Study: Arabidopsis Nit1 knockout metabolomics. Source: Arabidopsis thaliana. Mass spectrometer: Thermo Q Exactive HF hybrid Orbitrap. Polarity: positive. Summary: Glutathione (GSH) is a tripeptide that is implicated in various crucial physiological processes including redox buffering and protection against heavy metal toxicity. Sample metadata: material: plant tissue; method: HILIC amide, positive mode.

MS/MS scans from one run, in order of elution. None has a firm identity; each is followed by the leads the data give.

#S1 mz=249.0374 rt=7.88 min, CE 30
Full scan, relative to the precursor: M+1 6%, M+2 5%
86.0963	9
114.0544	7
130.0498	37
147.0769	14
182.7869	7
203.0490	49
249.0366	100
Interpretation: Fragments with one fitting formula: 130.0498 C5H8NO3+.

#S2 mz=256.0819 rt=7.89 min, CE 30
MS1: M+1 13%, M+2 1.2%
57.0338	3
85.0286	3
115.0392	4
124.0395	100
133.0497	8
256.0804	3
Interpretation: Likely ribosylnicotinic acid, O=C([O-])c1ccc[n+](C2OC(CO)C(O)C2O)c1 (C11H14NO6, [M]+). Likely class: Organooxygen compounds.
Peaks:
m/z 124.0395 C6H6NO2+ (piece *[n+]1cccc(C(=O)[O-])c1)
m/z 133.0497 C5H9O4+ (piece *C1OC(CO)C(O)C1O)
m/z 256.0804 precursor
Structure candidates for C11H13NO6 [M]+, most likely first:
ribosylnicotinic acid, O=C([O-])c1ccc[n+](C2OC(CO)C(O)C2O)c1 (0.83)
not listed (0.17)

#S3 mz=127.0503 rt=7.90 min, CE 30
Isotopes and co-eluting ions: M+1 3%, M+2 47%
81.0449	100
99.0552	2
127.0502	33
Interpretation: [M+H]+ of C5H6N2O2; best candidate, uncertain: 4-imidazoleacetic acid, O=C(O)Cc1cnc[nH]1.
Peaks:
m/z 81.0449 C4H5N2+ loss of CH2O2
m/z 127.0502 precursor
Structure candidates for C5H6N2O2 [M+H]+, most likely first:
4-imidazoleacetic acid, O=C(O)Cc1cnc[nH]1 (0.56)
4,5-dihydropyrimidine-4-carboxylic acid, O=C(O)C1CC=NC=N1 (0.12)
not listed (0.32)

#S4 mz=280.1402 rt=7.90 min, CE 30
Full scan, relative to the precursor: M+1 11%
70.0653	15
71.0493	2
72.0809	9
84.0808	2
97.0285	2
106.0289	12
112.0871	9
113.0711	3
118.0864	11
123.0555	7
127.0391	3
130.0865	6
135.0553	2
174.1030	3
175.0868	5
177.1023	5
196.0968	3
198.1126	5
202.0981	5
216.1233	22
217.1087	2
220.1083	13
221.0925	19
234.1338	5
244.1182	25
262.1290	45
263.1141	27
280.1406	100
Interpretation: Ion formula probably C11H22NO7+. This ion alone may not settle the call.
Peaks:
m/z 70.0653 C4H8N+
m/z 72.0809 C4H10N+
m/z 84.0808 C5H10N+
m/z 106.0289 C6H4NO+
m/z 118.0864 C5H12NO2+
m/z 127.0391 C6H7O3+
m/z 130.0865 C6H12NO2+
m/z 196.0968 C10H14NO3+ loss of CH8O4
m/z 198.1126 C10H16NO3+ loss of CH6O4
m/z 216.1233 C10H18NO4+ loss of CH2O2 + H2O
m/z 234.1338 C10H20NO5+ loss of CH2O2
m/z 244.1182 C11H18NO5+ loss of 2 H2O
m/z 262.1290 C11H20NO6+ loss of H2O
m/z 280.1406 precursor

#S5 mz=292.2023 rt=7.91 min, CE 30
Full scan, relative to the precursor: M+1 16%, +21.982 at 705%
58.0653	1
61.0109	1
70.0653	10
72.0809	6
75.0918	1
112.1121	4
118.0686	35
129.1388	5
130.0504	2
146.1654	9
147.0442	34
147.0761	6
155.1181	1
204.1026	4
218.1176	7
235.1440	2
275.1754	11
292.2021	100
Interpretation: Ion formula C16H26N3O2+; adduct and structure open.
Peaks:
m/z 70.0653 C4H8N+
m/z 72.0809 C4H10N+
m/z 112.1121 C7H14N+
m/z 129.1388 C7H17N2+
m/z 146.1654 C7H20N3+
m/z 147.0442 C9H7O2+
m/z 204.1026 C12H14NO2+ loss of C4H12N2
m/z 218.1176 C13H16NO2+ loss of C3H10N2
m/z 235.1440 C13H19N2O2+ loss of C3H7N
m/z 275.1754 C16H23N2O2+ loss of NH3
m/z 292.2021 precursor

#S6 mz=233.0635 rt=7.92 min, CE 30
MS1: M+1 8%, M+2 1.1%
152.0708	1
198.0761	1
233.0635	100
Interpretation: Ion formula C7H14NaO7+; adduct and structure open. This ion alone may not settle the call.

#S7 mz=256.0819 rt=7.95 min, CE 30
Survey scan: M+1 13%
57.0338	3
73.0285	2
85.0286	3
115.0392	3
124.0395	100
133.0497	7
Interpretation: Likely ribosylnicotinic acid, O=C([O-])c1ccc[n+](C2OC(CO)C(O)C2O)c1 (C11H14NO6, [M]+).
Peaks:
m/z 124.0395 C6H6NO2+ (piece *[n+]1cccc(C(=O)[O-])c1)
m/z 133.0497 C5H9O4+ (piece *C1OC(CO)C(O)C1O)
Structure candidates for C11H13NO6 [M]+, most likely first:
ribosylnicotinic acid, O=C([O-])c1ccc[n+](C2OC(CO)C(O)C2O)c1 (0.83)
not listed (0.17)

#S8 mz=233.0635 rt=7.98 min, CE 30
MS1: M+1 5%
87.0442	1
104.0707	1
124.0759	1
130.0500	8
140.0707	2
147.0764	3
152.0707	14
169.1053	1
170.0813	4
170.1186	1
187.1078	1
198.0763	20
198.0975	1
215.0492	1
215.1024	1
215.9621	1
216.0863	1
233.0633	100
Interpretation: Ion formula probably C7H14NaO7+. This ion alone may not settle the call.

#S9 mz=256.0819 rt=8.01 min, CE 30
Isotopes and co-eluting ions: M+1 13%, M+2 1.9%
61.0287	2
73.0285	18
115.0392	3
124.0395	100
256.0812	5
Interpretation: Likely ribosylnicotinic acid, O=C([O-])c1ccc[n+](C2OC(CO)C(O)C2O)c1 (C11H14NO6, [M]+).
Peaks:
m/z 73.0285 C3H5O2+
m/z 124.0395 C6H6NO2+ (piece *[n+]1cccc(C(=O)[O-])c1)
m/z 256.0812 precursor
Structure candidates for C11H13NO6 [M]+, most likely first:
ribosylnicotinic acid, O=C([O-])c1ccc[n+](C2OC(CO)C(O)C2O)c1 (0.82)
not listed (0.18)

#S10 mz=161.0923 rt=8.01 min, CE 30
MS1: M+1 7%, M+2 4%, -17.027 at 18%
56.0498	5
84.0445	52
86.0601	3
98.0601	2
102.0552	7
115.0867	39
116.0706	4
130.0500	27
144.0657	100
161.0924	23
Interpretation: [M+H]+ of C6H12N2O3; best candidate, uncertain: N5-methylglutamine, CNC(=O)CCC(N)C(=O)O.
Peaks:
m/z 56.0498 C3H6N+
m/z 84.0445 C4H6NO+ loss of C2H7NO2
m/z 102.0552 C4H8NO2+ loss of C2H5NO
m/z 115.0867 C5H11N2O+ loss of CH2O2
m/z 116.0706 C5H10NO2+ loss of CH3NO
m/z 130.0500 C5H8NO3+ loss of CH5N
m/z 144.0657 C6H10NO3+ loss of NH3
m/z 161.0924 precursor
Structure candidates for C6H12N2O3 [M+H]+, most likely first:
N5-methylglutamine, CNC(=O)CCC(N)C(=O)O (0.69)
not listed (0.31)

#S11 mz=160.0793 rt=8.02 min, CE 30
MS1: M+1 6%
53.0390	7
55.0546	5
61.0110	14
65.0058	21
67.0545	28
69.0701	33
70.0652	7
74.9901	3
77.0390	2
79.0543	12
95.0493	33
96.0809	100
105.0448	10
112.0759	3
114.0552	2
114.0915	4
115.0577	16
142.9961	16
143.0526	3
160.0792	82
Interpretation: [M+H]+ of C7H13NOS; best candidate, uncertain: 6-methylsulfinylhexanenitrile, C[S+]([O-])CCCCCC#N.
Peaks:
m/z 53.0390 C4H5+
m/z 55.0546 C4H7+
m/z 61.0110 C2H5S+ loss of C5H9NO
m/z 65.0058 CH5OS+ loss of C6H9N
m/z 67.0545 C5H7+ loss of C2H7NOS
m/z 69.0701 C5H9+ loss of C2H5NOS
m/z 70.0652 C4H8N+ loss of C3H6OS
m/z 79.0543 C6H7+ loss of CH7NOS
m/z 95.0493 C6H7O+ loss of CH7NS
m/z 96.0809 C6H10N+ loss of CH4OS
m/z 114.0915 C6H12NO+ loss of CH2S
m/z 115.0577 C6H11S+ loss of CH3NO
m/z 160.0792 precursor
Structure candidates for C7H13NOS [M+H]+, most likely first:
6-methylsulfinylhexanenitrile, C[S+]([O-])CCCCCC#N (0.51)
6-(methylthio)hexanenitrile oxide, CSCCCCCC#[N+][O-] (0.07)
not listed (0.42)

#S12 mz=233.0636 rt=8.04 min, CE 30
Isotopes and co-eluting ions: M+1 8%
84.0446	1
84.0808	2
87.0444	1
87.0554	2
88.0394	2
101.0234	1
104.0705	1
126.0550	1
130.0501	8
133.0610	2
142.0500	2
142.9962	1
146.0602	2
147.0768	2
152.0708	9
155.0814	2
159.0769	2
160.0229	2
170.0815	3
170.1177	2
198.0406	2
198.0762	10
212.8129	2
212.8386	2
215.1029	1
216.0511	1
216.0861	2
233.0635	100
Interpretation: Fragments with one fitting formula: 159.0769 C6H11N2O3+, 142.0500 C6H8NO3+, 130.0501 C5H8NO3+, 126.0550 C6H8NO2+, 88.0394 C3H6NO2+, 87.0554 C3H7N2O+, 87.0444 C4H7O2+, 84.0446 C4H6NO+.

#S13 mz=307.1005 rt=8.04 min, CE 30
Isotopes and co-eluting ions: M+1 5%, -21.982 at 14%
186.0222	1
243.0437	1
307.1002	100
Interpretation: Ion formula C10H20NaO9+; adduct and structure open. This ion alone may not settle the call.

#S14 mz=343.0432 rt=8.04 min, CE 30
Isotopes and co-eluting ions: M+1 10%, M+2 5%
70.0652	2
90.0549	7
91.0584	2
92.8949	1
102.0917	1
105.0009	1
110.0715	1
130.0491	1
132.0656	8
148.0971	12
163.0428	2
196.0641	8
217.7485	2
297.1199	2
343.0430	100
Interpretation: Fragments with one fitting formula: 148.0971 C6H14NO3+, 132.0656 C5H10NO3+, 110.0715 C5H8N3+, 102.0917 C5H12NO+, 90.0549 C3H8NO2+, 70.0652 C4H8N+.

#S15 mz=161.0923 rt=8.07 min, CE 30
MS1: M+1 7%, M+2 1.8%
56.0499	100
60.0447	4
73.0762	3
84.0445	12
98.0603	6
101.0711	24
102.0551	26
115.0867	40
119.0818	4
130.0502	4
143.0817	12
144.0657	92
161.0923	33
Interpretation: [M+H]+ of C6H12N2O3; best candidate, uncertain: 4-Acetamido-2-aminobutanoic acid, CC(=O)NCCC(N)C(=O)O. Likely class: Carboxylic acids and derivatives.
Peaks:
m/z 56.0499 C3H6N+
m/z 60.0447 C2H6NO+
m/z 84.0445 C4H6NO+ loss of C2H7NO2
m/z 98.0603 C5H8NO+ loss of CH5NO2
m/z 101.0711 C4H9N2O+ loss of C2H4O2
m/z 102.0551 C4H8NO2+ loss of C2H5NO
m/z 115.0867 C5H11N2O+ loss of CH2O2
m/z 130.0502 C5H8NO3+ loss of CH5N
m/z 143.0817 C6H11N2O2+ loss of H2O
m/z 144.0657 C6H10NO3+ loss of NH3
m/z 161.0923 precursor
Structure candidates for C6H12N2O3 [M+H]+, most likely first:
4-Acetamido-2-aminobutanoic acid, CC(=O)NCCC(N)C(=O)O (0.64)
2-acetamido-4-aminobutanoic acid, CC(=O)NC(CCN)C(=O)O (0.08)
not listed (0.28)
